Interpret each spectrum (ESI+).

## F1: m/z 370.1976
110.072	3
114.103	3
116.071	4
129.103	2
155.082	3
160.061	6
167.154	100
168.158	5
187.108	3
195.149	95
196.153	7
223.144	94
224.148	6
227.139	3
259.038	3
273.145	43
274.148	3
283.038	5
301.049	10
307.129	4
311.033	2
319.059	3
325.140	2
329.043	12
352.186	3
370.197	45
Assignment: Ion C17H28N3O6+, likely [M+H]+ of C17H27N3O6; structure open. (p = 0.88). Elutes at 1.4 min.

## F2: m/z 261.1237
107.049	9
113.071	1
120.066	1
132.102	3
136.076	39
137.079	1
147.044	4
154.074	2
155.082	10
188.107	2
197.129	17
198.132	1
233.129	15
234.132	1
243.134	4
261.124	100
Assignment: Mass differences fit CO to 233.129. Assigned ions: 233.129 C13H17N2O2+, 155.082 C7H11N2O2+, 136.076 C8H10NO+, 107.049 C7H7O+. Likely cyclo(tyrosyl-prolyl), O=C1NC(Cc2ccc(O)cc2)C(=O)N2CCCC12 or a close isomer (C14H16N2O3, [M+H]+). Likely class: Carboxylic acids and derivatives. (p = 0.82). Elutes at 1.5 min.
Possible structures for C14H16N2O3 [M+H]+ (probability): 82% cyclo(tyrosyl-prolyl), O=C1NC(Cc2ccc(O)cc2)C(=O)N2CCCC12 | 18% not listed

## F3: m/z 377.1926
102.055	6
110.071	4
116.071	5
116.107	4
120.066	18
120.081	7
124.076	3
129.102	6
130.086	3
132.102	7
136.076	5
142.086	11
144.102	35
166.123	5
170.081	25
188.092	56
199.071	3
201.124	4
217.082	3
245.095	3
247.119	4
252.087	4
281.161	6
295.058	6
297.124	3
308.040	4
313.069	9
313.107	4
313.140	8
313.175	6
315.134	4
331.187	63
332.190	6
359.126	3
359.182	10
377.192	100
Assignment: Mass differences fit H2O to 359.182, CH2O2 to 331.187. Ion formula probably C16H29N2O8+. This scan alone may not settle the call. (p = 0.59). Elutes at 1.5 min.

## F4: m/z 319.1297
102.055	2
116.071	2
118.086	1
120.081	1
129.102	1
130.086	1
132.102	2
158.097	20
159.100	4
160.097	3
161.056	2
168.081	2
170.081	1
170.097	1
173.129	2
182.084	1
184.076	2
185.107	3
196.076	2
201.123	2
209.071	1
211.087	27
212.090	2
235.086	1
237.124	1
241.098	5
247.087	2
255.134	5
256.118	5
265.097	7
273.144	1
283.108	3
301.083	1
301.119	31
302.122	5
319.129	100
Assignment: Mass differences fit H2O to 301.119, 2 H2O to 283.108, 3 H2O to 265.097. Main product ions: 301.119 C16H17N2O4+, 211.087 C13H11N2O+, 158.097 C11H12N+. Ion formula probably C16H19N2O5+. (p = 0.65). Elutes at 1.5 min.

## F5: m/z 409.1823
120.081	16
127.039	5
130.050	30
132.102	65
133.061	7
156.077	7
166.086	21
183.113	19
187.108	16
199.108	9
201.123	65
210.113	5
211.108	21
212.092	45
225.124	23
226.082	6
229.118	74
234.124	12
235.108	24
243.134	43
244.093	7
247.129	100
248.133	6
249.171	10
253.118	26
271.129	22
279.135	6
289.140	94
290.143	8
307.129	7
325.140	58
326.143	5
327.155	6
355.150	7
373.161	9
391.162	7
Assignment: Mass differences fit C6H10O5 to 247.129, C6H12O6 to 229.118. Ion C16H29N2O10+, likely [M+H]+ of C16H28N2O10; structure open. (p = 0.79). Elutes at 1.3 min.

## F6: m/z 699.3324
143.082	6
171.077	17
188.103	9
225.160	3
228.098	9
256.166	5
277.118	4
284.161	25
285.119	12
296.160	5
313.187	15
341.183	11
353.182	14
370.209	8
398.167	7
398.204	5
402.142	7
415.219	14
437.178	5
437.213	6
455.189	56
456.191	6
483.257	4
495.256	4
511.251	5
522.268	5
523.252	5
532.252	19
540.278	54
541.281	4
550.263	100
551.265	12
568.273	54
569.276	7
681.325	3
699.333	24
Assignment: Small ions: 171.077 C7H11N2O3+, 143.082 C6H11N2O2+. Elutes at 1.5 min.

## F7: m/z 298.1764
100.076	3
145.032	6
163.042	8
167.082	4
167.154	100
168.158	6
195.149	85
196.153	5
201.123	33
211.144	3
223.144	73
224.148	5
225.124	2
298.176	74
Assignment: Mass differences fit C2H5NO2 to 223.144. Ion formula probably C14H24N3O4+. (p = 0.52). Elutes at 1.5 min.

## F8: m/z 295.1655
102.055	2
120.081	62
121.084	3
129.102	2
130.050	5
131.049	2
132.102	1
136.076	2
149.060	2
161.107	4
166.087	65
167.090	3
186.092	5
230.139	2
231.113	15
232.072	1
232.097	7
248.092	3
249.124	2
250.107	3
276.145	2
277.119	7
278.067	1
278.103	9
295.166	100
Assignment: Ion C15H23N2O4+, likely [M+H]+ of C15H22N2O4; structure open. Likely class: Carboxylic acids and derivatives. (p = 0.73). Elutes at 1.6 min.

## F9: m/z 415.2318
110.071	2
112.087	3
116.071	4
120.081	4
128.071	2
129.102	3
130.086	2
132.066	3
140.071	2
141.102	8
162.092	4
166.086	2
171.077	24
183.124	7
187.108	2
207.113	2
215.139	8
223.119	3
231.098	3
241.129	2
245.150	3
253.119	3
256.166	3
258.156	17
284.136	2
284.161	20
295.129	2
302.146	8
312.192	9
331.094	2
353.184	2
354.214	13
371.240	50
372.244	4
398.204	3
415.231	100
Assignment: Small ions: 171.077 C7H11N2O3+, 141.102 C7H13N2O+, 132.066 C5H10NO3+, 129.102 C6H13N2O+, 116.071 C5H10NO2+, 112.087 C5H10N3+. Elutes at 1.4 min.

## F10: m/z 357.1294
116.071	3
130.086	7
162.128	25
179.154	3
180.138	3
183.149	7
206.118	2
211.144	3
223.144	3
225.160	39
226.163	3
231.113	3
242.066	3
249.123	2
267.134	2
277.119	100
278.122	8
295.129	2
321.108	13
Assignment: Mass differences fit 2 H2O to 321.108. Formula candidates: C15H21N2O8+, score 0.68. The first would be C15H20N2O8 as [M+H]+. If C15H21N2O8+: fragments: 277.119 C14H17N2O4+, 225.160 C12H21N2O2+. Elutes at 1.5 min.

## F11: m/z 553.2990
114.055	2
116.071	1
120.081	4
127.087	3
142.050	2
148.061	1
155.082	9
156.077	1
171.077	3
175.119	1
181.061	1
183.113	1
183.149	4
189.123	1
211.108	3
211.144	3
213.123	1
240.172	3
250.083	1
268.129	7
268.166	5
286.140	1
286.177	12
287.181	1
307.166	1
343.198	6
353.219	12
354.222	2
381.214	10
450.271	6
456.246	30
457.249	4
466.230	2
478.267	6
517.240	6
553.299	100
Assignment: Mass differences fit C2H5NO2 to 478.267. Ion formula probably C25H41N6O8+. This scan alone may not settle the call. (p = 0.68). Elutes at 1.6 min.

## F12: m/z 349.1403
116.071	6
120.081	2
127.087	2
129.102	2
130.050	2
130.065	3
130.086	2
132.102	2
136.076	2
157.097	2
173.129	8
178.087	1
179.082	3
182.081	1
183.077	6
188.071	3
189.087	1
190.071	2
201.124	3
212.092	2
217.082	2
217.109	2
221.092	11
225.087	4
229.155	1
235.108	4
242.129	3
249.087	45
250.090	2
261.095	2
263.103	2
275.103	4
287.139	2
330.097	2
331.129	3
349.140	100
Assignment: Fragments: 275.103 C14H15N2O4+, 249.087 C12H13N2O4+, 235.108 C12H15N2O3+, 221.092 C11H13N2O3+, 183.077 C8H11N2O3+, 116.071 C5H10NO2+. Ion formula probably C17H21N2O6+. (p = 0.79). Elutes at 1.6 min.

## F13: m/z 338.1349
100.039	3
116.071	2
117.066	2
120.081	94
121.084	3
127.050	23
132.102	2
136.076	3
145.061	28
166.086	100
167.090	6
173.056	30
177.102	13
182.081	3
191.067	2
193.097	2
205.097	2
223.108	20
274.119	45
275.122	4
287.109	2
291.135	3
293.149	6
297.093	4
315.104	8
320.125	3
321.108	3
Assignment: Mass differences fit CH2O2 + H2O to 274.119. Tentatively Asp-Gly-Phe, NC(CC(=O)O)C(=O)NCC(=O)NC(Cc1ccccc1)C(=O)O or a related isomer (C15H19N3O6, [M+H]+). (p = 0.64). Elutes at 1.4 min.
Possible structures for C15H19N3O6 [M+H]+ (probability): 64% Asp-Gly-Phe, NC(CC(=O)O)C(=O)NCC(=O)NC(Cc1ccccc1)C(=O)O | 36% not listed

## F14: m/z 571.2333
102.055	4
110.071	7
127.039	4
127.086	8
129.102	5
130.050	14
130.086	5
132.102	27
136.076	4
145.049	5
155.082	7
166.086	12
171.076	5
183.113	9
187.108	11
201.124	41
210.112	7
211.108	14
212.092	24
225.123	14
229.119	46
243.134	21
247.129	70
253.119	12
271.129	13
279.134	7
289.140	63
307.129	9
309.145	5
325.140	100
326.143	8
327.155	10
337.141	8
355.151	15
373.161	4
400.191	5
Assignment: Mass differences fit C12H20O10 to 247.129. Ion C22H39N2O15+, likely [M+H]+ of C22H38N2O15; structure open. (p = 0.82). Elutes at 1.5 min.

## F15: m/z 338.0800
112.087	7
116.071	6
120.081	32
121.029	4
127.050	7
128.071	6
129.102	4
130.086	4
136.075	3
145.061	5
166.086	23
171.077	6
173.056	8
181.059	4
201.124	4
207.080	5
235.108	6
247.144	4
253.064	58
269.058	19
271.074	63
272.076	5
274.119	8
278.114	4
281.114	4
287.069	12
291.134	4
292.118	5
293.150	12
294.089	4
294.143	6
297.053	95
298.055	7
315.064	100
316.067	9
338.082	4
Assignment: Small ions: 173.056 C6H9N2O4+, 171.077 C7H11N2O3+, 166.086 C9H12NO2+, 145.061 C5H9N2O3+, 128.071 C6H10NO2+, 127.050 C5H7N2O2+, 116.071 C5H10NO2+, 112.087 C5H10N3+. Elutes at 1.5 min.

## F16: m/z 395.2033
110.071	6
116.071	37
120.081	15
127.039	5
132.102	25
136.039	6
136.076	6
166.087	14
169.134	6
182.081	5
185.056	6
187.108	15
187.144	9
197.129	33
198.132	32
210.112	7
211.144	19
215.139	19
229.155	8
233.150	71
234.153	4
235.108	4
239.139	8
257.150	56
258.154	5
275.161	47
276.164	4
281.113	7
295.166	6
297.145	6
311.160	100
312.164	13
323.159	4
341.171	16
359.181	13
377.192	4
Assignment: Mass differences fit 3 H2O to 341.171, C6H10O5 to 233.150, C6H12O6 to 215.139. Ion formula probably C16H31N2O9+. (p = 0.53). Elutes at 1.5 min.

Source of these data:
Organism or sample type: Streptomyces sp. BK447
Mass spectrometer: Q Exactive
Study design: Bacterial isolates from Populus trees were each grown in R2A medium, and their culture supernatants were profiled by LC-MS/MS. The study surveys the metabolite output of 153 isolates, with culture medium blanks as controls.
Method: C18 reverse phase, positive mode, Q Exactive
Strain: Streptomyces sp. BK447
Medium: R2A
Extract: methanol-water (1:1)
Material: culture supernatant
Study: Populus trees 153 microbial isolates
